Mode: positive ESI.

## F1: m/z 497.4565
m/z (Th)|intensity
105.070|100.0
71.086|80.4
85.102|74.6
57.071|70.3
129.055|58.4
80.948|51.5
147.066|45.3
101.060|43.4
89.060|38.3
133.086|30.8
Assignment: Fragments with one fitting formula: 105.070 C8H9+, 101.060 C5H9O2+, 89.060 C4H9O2+, 85.102 C6H13+, 71.086 C5H11+, 57.071 C4H9+. RT = 2.0 min

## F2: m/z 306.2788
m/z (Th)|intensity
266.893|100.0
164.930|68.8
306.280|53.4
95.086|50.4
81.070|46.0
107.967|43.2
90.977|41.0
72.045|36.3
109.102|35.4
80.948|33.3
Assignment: Tentative composition C20H36NO+. RT = 2.1 min.
Annotated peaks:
- m/z 306.280 C20H36NO+ precursor
- m/z 109.102 C8H13+
- m/z 95.086 C7H11+
- m/z 81.070 C6H9+
- m/z 72.045 C3H6NO+

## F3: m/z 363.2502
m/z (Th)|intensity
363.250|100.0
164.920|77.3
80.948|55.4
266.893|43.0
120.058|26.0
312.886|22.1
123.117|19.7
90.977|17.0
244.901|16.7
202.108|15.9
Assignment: Unknown. RT = 2.0 min

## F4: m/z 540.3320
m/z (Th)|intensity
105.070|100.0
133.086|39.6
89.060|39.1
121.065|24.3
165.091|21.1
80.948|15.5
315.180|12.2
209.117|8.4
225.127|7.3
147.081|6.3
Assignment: Fragments with one fitting formula: 121.065 C8H9O+, 105.070 C8H9+, 89.060 C4H9O2+. RT = 2.0 min

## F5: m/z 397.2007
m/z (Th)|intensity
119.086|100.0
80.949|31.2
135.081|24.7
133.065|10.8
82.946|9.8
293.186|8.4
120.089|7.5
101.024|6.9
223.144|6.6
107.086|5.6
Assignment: Fragments with one fitting formula: 119.086 C9H11+, 107.086 C8H11+, 101.024 C4H5O3+. RT = 2.0 min

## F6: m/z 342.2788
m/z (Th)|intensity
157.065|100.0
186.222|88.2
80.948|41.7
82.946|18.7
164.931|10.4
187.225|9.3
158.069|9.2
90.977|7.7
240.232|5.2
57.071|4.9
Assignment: C23H36NO+; most likely C23H35NO as [M+H]+. No structure assigned. Class: Naphthalenes. RT = 2.0 min.
Annotated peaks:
- m/z 240.232 C15H30NO+
- m/z 186.222 C12H28N+
- m/z 157.065 C11H9O+
- m/z 57.071 C4H9+
Chance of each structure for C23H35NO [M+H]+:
- CCCCCCCCCCCCNCc1c(O)ccc2ccccc12 (in silico) (0.17)
- none of these (0.83)

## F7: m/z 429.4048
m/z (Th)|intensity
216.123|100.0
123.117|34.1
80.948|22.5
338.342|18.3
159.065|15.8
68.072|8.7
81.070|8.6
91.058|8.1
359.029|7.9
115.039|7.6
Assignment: Mass differences fit C3H9NO2 to 338.342. Fragments with one fitting formula: 115.039 C5H7O3+, 81.070 C6H9+. RT = 2.0 min

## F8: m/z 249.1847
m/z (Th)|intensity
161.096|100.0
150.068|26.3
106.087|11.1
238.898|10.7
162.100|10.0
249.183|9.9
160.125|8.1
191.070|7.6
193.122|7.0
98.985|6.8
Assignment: C16H25O2+; most likely C16H24O2 as [M+H]+. No structure assigned. RT = 2.0 min.
Annotated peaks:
- m/z 249.183 C16H25O2+ precursor
- m/z 193.122 C12H17O2+ loss of C4H8
- m/z 161.096 C11H13O+ loss of C5H12O
- m/z 150.068 C9H10O2+•

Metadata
Species: Mus musculus
Mass spectrometer: Q Exactive Plus
Material: cells
Strain: Neuro-2a
Treatment: imidacloprid
Project: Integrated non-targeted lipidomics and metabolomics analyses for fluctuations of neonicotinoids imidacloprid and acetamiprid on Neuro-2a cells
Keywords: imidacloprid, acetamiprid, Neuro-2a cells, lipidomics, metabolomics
